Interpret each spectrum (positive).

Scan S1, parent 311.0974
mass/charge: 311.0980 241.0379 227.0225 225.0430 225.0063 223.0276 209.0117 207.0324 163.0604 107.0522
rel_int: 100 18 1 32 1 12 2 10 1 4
Likely siloxane background ion. Confidence 0.95. Elutes at 8.2 min.

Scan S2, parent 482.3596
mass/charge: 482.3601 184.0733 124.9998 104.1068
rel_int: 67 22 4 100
Probably LPC O-16:0, C24H52NO6P, as [M+H]+. Confidence 0.84. Elutes at 8.2 min.
Peaks:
  482.3601 = C24H53NO6P+ precursor
  184.0733 = C5H15NO4P+
  124.9998 = C2H6O4P+
  104.1068 = C5H14NO+

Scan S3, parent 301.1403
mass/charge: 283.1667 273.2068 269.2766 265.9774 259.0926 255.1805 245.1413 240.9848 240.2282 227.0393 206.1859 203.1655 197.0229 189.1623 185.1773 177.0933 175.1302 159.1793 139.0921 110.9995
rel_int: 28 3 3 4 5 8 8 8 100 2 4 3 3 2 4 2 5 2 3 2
Ion formula C16H22NaO4+; adduct and structure open. This ion alone may not settle the call. Some main peaks are unassigned, so the spectrum may be mixed. Elutes at 8.3 min.

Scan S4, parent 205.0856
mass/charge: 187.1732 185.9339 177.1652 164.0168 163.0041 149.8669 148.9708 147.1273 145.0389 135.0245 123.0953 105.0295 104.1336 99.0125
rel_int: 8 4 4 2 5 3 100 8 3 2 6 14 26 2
Tentative composition C12H13O3+. This scan alone may not settle the call. Some main peaks are unassigned, so the spectrum may be mixed. Elutes at 8.3 min.

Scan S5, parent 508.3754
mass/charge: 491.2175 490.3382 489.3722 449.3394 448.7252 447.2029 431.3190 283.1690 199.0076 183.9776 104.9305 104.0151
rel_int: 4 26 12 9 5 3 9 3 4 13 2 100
Tentative composition C26H55NO6P+. This scan alone may not settle the call. Some main peaks are unassigned, so the spectrum may be mixed. Elutes at 8.4 min.

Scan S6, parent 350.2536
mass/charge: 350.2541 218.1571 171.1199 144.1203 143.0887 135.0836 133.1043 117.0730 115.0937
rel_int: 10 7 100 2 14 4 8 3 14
Tentative formulas, best first: C18H40NOS2+ 0.19. Elutes at 8.5 min.

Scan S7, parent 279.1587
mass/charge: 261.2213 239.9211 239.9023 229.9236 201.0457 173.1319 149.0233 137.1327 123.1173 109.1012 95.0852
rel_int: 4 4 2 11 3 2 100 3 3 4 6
C16H23O4+; most likely C16H22O4 as [M+H]+. No structure assigned. Confidence 0.91. Elutes at 8.5 min.
Structure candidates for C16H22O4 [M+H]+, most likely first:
  Dibutyl phthalate, CCCCOC(=O)c1ccccc1C(=O)OCCCC 0.30
  Diisobutyl phthalate, CC(C)COC(=O)c1ccccc1C(=O)OCC(C)C 0.08
  MEHP, CCCCC(CC)COC(=O)c1ccccc1C(=O)O 0.05
  Octyl hydrogen phthalate, CCCCCCCCOC(=O)c1ccccc1C(=O)O 0.05
  other 0.52
Peaks:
  149.0233 = C8H5O3+
  109.1012 = C8H13+
  95.0852 = C7H11+

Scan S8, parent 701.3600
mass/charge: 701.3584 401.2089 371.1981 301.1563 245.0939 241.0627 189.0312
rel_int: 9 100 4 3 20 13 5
Tentative composition C35H59O10P2+. Confidence 0.75. Elutes at 8.6 min.
Peaks:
  701.3584 = C35H59O10P2+ precursor
  401.2089 = C20H34O6P+
  245.0939 = C11H18O4P+
  241.0627 = C11H14O4P+
  189.0312 = C7H10O4P+

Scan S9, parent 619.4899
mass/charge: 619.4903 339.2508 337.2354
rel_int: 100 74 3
Tentative composition C36H68NaO6+. Confidence 0.51. Elutes at 8.6 min.
Peaks:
  619.4903 = C36H68NaO6+ precursor
  339.2508 = C18H36NaO4+
  337.2354 = C18H34NaO4+

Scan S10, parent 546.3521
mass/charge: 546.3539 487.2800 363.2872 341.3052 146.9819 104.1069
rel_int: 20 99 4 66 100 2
Probably LPC 18:0, C26H54NO7P, as [M+Na]+. Confidence 0.74. Elutes at 8.7 min.
Peaks:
  546.3539 = C26H54NNaO7P+ precursor
  487.2800 = C23H45NaO7P+
  341.3052 = C21H41O3+
  146.9819 = C2H5NaO4P+

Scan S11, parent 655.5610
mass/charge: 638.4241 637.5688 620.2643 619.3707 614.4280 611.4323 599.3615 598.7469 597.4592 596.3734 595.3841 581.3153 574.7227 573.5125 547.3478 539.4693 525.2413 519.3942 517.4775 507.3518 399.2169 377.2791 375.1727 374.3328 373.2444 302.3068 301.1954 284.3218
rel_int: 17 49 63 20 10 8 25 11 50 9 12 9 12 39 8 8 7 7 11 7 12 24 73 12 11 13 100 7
Tentative composition C38H75N2O6+. This scan alone may not settle the call. Elutes at 8.7 min.

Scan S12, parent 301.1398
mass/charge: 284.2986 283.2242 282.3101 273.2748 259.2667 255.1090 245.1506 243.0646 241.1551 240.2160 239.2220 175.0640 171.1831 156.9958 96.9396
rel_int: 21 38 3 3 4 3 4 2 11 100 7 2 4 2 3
Ion formula C16H22NaO4+; adduct and structure open. This ion alone may not settle the call. Some main peaks are unassigned, so the spectrum may be mixed. Elutes at 8.8 min.

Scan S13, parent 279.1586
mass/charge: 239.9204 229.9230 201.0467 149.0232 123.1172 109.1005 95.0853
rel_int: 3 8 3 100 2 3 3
C16H23O4+; most likely C16H22O4 as [M+H]+. No structure assigned. Confidence 0.91. Elutes at 8.9 min.
Structure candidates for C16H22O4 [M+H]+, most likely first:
  Dibutyl phthalate, CCCCOC(=O)c1ccccc1C(=O)OCCCC 0.30
  Diisobutyl phthalate, CC(C)COC(=O)c1ccccc1C(=O)OCC(C)C 0.08
  MEHP, CCCCC(CC)COC(=O)c1ccccc1C(=O)O 0.05
  Octyl hydrogen phthalate, CCCCCCCCOC(=O)c1ccccc1C(=O)O 0.05
  other 0.52
Peaks:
  149.0232 = C8H5O3+

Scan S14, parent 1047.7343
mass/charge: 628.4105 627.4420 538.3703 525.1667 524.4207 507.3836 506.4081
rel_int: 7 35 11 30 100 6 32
Ion formula C52H109N2O14P2+; adduct and structure open. This scan alone may not settle the call. Some main peaks are unassigned, so the spectrum may be mixed. Elutes at 9.0 min.

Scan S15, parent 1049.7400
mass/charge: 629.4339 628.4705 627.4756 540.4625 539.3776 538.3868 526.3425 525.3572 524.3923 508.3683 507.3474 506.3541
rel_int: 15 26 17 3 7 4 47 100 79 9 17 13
Tentative composition C52H109N2O14P2+. What was isolated is the M+2 isotope of that ion. Elutes at 9.1 min.

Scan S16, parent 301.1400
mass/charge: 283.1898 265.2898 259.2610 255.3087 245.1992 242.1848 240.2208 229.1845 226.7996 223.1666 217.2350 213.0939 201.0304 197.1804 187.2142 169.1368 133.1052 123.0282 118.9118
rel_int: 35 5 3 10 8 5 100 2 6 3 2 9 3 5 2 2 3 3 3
Tentative composition C16H22NaO4+. This scan alone may not settle the call. Some main peaks are unassigned, so the spectrum may be mixed. Elutes at 9.3 min.

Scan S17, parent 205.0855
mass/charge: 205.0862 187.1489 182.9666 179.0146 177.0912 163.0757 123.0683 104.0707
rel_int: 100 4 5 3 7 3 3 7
Tentative composition C12H13O3+. Elutes at 9.3 min.

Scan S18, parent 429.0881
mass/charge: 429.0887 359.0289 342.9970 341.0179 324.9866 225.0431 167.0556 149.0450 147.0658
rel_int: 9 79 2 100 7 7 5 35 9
Likely siloxane background ion. Confidence 0.95. Elutes at 9.3 min.

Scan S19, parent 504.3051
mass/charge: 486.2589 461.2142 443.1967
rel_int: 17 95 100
Ion formula C23H48NNaO7P+; adduct and structure open. This scan alone may not settle the call. Some main peaks are unassigned, so the spectrum may be mixed. Elutes at 9.4 min.

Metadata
Sample origin: Homo sapiens
Mass spectrometer: LTQ Velos ETD
Preparation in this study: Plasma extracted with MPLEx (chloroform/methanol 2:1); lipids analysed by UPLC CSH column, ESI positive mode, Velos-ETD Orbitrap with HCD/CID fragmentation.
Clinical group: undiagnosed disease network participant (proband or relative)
Method: LC-MS/MS lipidomics, positive mode
Material: blood plasma
Data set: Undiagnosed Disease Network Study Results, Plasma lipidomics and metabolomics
